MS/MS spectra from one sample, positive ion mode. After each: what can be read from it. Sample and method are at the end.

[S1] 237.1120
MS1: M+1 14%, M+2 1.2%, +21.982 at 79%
strong (>30%): 149.023 [C8H5O3+ (loss of C5H12O)] 163.039 [C9H7O3+ (loss of C4H10O)] 223.063
medium (5-30%): 73.047 91.057 107.052 133.028 [C8H5O2+] 135.044 [C8H7O2+]
ID: [M+H]+ of C13H16O4; a weak lead is Butyl methyl phthalate, CCCCOC(=O)c1ccccc1C(=O)OC or something close to it. Likely class: Benzene and substituted derivatives. Observed at 455 s. Collision energy 40.
Possible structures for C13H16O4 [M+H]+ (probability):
0.70 Butyl methyl phthalate, CCCCOC(=O)c1ccccc1C(=O)OC
0.30 none of these

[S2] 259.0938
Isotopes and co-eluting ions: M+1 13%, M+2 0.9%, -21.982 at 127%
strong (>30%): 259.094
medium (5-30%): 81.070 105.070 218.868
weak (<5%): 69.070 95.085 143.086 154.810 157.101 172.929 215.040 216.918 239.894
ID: Composition C13H16NaO4+; not identified further. Another ion of the same compound would help confirm this. Observed at 456 s. Collision energy 40.

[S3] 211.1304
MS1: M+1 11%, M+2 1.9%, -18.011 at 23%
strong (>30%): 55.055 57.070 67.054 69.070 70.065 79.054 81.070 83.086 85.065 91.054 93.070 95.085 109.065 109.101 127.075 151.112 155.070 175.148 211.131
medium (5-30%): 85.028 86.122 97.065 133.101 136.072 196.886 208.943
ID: Fragments with one fitting formula: 85.065 C5H9O+, 83.086 C6H11+, 69.070 C5H9+, 57.070 C4H9+, 55.055 C4H7+. No formula scored well. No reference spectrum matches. Observed at 457 s. Collision energy 40.

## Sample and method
Sample origin: Homo sapiens
Mass spectrometer: Thermo Q Exactive HF-X Orbitrap
Treatment: beta-glucan
Method: reversed phase C18, positive mode
Material: monocytes (cultured cells)
Run details: sample source: Cultured cells; chromatography: Reversed phase; ACQUITY UPLC BEH C18 (100 x 2.1mm,1.7um)
Study: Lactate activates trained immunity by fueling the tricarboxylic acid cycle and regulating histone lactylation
